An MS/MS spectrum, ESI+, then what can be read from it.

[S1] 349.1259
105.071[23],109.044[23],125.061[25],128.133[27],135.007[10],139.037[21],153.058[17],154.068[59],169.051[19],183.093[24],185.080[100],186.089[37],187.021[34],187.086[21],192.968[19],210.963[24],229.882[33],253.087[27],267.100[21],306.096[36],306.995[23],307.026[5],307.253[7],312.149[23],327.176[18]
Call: Assigned ions: 253.087 C16H13O3+, 187.021 C5H8NaO6+, 125.061 C7H9O2+. Best ion formula, uncertain: C16H22NaO7+. Retention time: 2.3 min.

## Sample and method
Source: Homo sapiens
Mass spectrometer: maXis
Study design: Skin swabs from many body sites of two healthy volunteers were analysed by LC-MS/MS to map the molecular composition of the skin surface in 3D. Beauty products used by the subjects and blanks are also included.
Extract: ethanol-water (1:1)
Method: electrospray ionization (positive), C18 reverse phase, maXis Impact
Material: skin swab
Clinical group: healthy
Dataset: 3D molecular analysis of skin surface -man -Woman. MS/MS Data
